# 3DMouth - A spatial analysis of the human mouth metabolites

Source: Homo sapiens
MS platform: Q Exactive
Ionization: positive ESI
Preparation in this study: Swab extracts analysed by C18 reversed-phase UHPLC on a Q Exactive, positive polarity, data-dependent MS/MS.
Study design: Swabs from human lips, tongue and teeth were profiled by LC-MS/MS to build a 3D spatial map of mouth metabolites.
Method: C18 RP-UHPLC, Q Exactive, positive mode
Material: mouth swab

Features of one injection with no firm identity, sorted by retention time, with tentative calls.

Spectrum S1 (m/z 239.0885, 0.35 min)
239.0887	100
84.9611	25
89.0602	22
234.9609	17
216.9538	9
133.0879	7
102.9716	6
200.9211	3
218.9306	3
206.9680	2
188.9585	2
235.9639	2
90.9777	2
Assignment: Reads as inorganic or metal-containing ion. A better scan would help confirm this.

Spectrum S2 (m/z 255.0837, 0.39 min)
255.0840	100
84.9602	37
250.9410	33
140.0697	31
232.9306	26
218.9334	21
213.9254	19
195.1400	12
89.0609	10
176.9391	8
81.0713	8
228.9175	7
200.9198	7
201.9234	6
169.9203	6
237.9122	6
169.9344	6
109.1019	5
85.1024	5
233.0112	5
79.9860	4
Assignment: Tentative composition C10H16NaO6+. Another ion of the same compound would help confirm this. Much of the strong signal is not assigned to this ion.

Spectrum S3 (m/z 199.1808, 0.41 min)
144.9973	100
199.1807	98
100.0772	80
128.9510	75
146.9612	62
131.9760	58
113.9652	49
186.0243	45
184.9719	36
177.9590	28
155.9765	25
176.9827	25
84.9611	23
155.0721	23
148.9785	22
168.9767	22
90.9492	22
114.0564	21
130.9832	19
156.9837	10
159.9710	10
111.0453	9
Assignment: Tentative composition C11H23N2O+. The call may need more than this one scan. Much of the strong signal is not assigned to this ion.

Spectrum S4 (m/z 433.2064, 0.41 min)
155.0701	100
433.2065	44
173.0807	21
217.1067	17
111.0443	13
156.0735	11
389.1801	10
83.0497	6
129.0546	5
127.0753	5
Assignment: Tentatively 1,4,7,14,17,20-hexaoxacyclohexacosane-8,13,21,26-tetrone, O=C1CCCCC(=O)OCCOCCOC(=O)CCCCC(=O)OCCOCCO1 (C20H32O10, [M+H]+). Class: Carboxylic acids and derivatives.
Fragment ions: 83.0497 C5H7O+ | 111.0443 C6H7O2+ | 127.0753 C7H11O2+ | 129.0546 C6H9O3+ | 155.0701 C8H11O3+ | 173.0807 C8H13O4+ | 217.1067 C10H17O5+ | 389.1801 C18H29O9+ (loss of C2H4O) | 433.2065 C20H33O10+ (precursor)
Structure candidates for C20H32O10 [M+H]+, most likely first: 0.67 1,4,7,14,17,20-hexaoxacyclohexacosane-8,13,21,26-tetrone, O=C1CCCCC(=O)OCCOCCOC(=O)CCCCC(=O)OCCOCCO1 | 0.33 not listed

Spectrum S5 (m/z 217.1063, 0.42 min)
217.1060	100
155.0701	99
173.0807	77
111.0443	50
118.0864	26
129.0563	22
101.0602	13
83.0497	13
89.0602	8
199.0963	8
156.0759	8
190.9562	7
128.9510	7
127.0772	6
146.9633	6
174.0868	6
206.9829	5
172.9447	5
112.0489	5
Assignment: Small ions: 101.0602 C5H9O2+, 89.0602 C4H9O2+, 83.0497 C5H7O+.

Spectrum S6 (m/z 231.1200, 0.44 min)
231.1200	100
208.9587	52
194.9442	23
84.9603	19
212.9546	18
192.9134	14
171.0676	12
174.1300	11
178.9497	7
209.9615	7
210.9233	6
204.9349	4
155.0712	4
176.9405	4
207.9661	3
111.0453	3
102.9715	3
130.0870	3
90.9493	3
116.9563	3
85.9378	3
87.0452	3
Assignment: Tentative composition C9H20NaO5+. A better scan would help confirm this. Much of the strong signal is not assigned to this ion.

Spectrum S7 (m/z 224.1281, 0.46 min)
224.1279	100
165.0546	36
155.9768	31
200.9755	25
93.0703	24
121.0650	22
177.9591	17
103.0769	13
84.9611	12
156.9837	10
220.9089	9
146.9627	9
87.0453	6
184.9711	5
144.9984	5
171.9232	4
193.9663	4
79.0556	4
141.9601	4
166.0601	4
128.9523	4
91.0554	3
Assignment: Ion formula C12H18NO3+; adduct and structure open. A better scan would help confirm this.

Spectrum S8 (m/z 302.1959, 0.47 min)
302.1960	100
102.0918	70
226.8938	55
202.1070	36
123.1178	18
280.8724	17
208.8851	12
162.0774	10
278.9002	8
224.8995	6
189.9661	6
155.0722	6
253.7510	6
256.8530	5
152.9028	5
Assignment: Likely formula C15H27NO5 ([M+H]+, ion C15H28NO5+). A better scan would help confirm this.
Fragment ions: 102.0918 C5H12NO+ | 123.1178 C9H15+ (loss of C6H13NO5) | 162.0774 C6H12NO4+ (loss of C9H16O) | 202.1070 C9H16NO4+ (loss of C6H12O) | 302.1960 C15H28NO5+ (precursor)
Structure candidates for C15H27NO5 [M+H]+, most likely first: 0.42 CC1(C)CC(O)CC(C)(C)N1CCOC(=O)CCC(=O)O | 0.58 not listed
